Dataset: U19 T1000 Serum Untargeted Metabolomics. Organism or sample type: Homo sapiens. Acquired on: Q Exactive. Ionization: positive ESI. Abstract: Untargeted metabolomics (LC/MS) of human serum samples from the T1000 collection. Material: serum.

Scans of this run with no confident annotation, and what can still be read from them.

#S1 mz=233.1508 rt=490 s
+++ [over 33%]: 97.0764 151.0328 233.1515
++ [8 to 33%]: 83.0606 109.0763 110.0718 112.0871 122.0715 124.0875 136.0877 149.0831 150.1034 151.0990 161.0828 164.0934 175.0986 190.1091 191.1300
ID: Ion formula probably C11H17N6+. This spectrum alone may not be enough to confirm it.
Annotated peaks: 83.0606: C4H7N2+ loss of C7H10N4; 97.0764: C5H9N2+ loss of C6H8N4; 109.0763: C6H9N2+ loss of C5H8N4; 110.0718: C5H8N3+ loss of C6H9N3; 112.0871: C5H10N3+ loss of C6H7N3; 122.0715: C6H8N3+ loss of C5H9N3; 124.0875: C6H10N3+ loss of C5H7N3; 136.0877: C7H10N3+ loss of C4H7N3; 149.0831: C7H9N4+ loss of C4H8N2; 150.1034: C8H12N3+ loss of C3H5N3; 151.0990: C7H11N4+ loss of C4H6N2; 161.0828: C8H9N4+ loss of C3H8N2; 164.0934: C7H10N5+ loss of C4H7N; 175.0986: C9H11N4+ loss of C2H6N2; 190.1091: C9H12N5+ loss of C2H5N; 191.1300: C10H15N4+ loss of CH2N2; 233.1515: precursor

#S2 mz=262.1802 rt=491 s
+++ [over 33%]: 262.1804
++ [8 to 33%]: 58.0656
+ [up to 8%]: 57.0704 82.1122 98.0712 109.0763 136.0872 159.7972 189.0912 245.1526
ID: Ion formula C16H24NO2+; adduct and structure open. A better scan would help confirm this.
Annotated peaks: 57.0704: C4H9+; 58.0656: C3H8N+; 189.0912: C12H13O2+ loss of C4H11N; 262.1804: precursor

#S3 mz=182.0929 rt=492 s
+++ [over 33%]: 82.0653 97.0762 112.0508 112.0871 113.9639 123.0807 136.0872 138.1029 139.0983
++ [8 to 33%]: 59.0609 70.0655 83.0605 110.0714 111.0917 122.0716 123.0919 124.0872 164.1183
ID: Ion formula probably C8H12N3O2+. This spectrum alone may not be enough to confirm it.
Annotated peaks: 59.0609: C2H7N2+ loss of C6H5NO2; 70.0655: C4H8N+ loss of C4H4N2O2; 82.0653: C5H8N+ loss of C3H4N2O2; 83.0605: C4H7N2+ loss of C4H5NO2; 97.0762: C5H9N2+ loss of C3H3NO2; 110.0714: C5H8N3+ loss of C3H4O2; 111.0917: C6H11N2+ loss of C2HNO2; 112.0508: C4H6N3O+ loss of C4H6O; 112.0871: C5H10N3+ loss of C3H2O2; 122.0716: C6H8N3+ loss of C2H4O2; 123.0919: C7H11N2+ loss of CHNO2; 124.0872: C6H10N3+ loss of C2H2O2; 136.0872: C7H10N3+ loss of CH2O2; 138.1029: C7H12N3+ loss of CO2
Chance of each structure for C8H11N3O2 [M+H]+: CC1NC(C(=O)O)Cc2[nH]cnc21 24%; CC1(C(=O)O)Cc2nc[nH]c2CN1 4%; something else 72%
